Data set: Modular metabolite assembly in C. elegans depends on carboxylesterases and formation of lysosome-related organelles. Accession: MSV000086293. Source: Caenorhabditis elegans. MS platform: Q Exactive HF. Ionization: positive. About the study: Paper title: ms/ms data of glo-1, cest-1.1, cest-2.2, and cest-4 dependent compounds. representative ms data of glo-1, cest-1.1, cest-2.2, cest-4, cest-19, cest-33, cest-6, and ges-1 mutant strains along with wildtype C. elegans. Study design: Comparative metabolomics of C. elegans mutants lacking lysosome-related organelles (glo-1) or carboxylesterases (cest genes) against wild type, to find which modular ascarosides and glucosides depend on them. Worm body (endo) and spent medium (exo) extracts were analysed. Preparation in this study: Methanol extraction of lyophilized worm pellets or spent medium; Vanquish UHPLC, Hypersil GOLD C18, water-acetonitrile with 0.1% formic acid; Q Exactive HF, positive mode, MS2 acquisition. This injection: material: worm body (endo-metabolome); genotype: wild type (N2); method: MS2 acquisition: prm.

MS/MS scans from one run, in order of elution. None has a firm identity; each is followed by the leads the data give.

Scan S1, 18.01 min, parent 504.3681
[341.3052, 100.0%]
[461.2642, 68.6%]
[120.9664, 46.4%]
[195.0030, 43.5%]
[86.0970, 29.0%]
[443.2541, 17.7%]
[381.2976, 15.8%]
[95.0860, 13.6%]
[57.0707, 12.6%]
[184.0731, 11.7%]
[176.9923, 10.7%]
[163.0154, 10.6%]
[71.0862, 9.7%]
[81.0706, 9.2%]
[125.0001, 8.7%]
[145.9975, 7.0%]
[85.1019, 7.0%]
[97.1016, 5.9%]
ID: Fragments with one fitting formula: 97.1016 C7H13+, 95.0860 C7H11+, 86.0970 C5H12N+, 85.1019 C6H13+, 81.0706 C6H9+, 71.0862 C5H11+.

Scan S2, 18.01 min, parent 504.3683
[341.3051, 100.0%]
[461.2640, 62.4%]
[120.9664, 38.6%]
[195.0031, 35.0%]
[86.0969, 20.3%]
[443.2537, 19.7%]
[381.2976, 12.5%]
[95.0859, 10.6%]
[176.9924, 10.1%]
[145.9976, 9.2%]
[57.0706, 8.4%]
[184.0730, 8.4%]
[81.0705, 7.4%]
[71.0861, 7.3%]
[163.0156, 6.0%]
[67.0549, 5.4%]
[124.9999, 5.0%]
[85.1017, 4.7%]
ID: Fragments with one fitting formula: 95.0859 C7H11+, 86.0969 C5H12N+, 81.0705 C6H9+, 71.0861 C5H11+, 67.0549 C5H7+, 57.0706 C4H9+.

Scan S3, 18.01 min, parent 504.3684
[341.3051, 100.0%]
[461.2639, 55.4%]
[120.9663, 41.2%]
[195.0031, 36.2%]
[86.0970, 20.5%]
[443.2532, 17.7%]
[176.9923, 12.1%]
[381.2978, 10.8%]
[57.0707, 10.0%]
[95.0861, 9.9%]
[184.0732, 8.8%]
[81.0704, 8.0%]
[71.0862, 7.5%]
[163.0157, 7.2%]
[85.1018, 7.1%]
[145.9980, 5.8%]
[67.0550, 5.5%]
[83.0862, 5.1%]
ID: Fragments with one fitting formula: 95.0861 C7H11+, 86.0970 C5H12N+, 85.1018 C6H13+, 83.0862 C6H11+, 81.0704 C6H9+, 71.0862 C5H11+, 67.0550 C5H7+, 57.0707 C4H9+.

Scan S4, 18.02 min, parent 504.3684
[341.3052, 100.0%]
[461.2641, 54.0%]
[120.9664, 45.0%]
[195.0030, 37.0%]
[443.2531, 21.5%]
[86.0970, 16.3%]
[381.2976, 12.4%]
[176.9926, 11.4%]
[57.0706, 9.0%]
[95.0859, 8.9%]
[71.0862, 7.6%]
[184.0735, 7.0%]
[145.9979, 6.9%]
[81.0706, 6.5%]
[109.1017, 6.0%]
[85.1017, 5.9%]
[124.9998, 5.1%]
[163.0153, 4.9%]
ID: Fragments with one fitting formula: 109.1017 C8H13+, 95.0859 C7H11+, 86.0970 C5H12N+, 85.1017 C6H13+, 81.0706 C6H9+, 71.0862 C5H11+, 57.0706 C4H9+.

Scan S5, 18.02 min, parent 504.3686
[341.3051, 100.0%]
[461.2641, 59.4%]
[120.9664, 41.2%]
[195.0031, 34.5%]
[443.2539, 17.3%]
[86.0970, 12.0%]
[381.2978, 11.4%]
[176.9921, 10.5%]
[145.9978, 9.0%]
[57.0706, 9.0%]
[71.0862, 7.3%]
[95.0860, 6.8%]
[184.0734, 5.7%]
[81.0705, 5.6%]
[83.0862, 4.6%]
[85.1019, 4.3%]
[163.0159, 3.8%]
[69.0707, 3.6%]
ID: Fragments with one fitting formula: 95.0860 C7H11+, 86.0970 C5H12N+, 81.0705 C6H9+, 71.0862 C5H11+, 57.0706 C4H9+.

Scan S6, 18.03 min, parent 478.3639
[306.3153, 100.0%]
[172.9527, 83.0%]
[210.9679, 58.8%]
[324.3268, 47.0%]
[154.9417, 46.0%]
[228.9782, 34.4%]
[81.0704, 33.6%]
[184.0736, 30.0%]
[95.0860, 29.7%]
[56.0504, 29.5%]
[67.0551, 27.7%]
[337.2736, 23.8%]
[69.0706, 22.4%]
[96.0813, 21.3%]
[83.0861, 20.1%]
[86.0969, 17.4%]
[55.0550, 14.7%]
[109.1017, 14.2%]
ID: Fragments with one fitting formula: 109.1017 C8H13+, 96.0813 C6H10N+, 95.0860 C7H11+, 86.0969 C5H12N+, 83.0861 C6H11+, 81.0704 C6H9+, 69.0706 C5H9+, 55.0550 C4H7+.

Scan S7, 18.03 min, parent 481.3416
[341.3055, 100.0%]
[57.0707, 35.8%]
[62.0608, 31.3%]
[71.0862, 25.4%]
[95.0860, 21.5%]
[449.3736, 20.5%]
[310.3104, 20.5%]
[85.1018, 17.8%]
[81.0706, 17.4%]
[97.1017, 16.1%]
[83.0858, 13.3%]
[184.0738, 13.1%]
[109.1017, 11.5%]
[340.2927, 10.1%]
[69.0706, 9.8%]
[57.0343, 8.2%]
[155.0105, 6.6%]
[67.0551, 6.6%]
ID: Best ion formula, uncertain: C23H50N2O6P+. This ion alone may not settle the call.
Fragment ions: 57.0343 C3H5O+; 57.0707 C4H9+; 62.0608 C2H8NO+; 67.0551 C5H7+; 69.0706 C5H9+; 71.0862 C5H11+; 81.0706 C6H9+; 83.0858 C6H11+; 85.1018 C6H13+; 95.0860 C7H11+; 97.1017 C7H13+; 109.1017 C8H13+; 155.0105 C3H8O5P+; 310.3104 C20H40NO+ loss of C3H10NO5P; 341.3055 C21H41O3+ loss of C2H9N2O3P

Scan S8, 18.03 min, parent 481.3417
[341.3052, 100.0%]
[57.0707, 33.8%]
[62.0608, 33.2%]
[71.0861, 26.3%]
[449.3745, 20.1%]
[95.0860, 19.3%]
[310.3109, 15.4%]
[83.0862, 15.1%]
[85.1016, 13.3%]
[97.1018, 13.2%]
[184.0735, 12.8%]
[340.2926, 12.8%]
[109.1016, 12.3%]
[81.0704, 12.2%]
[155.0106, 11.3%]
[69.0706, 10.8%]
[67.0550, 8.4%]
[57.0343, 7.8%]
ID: Fragments with one fitting formula: 109.1016 C8H13+, 97.1018 C7H13+, 95.0860 C7H11+, 85.1016 C6H13+, 83.0862 C6H11+, 81.0704 C6H9+, 71.0861 C5H11+, 69.0706 C5H9+, 67.0550 C5H7+, 62.0608 C2H8NO+, 57.0343 C3H5O+.
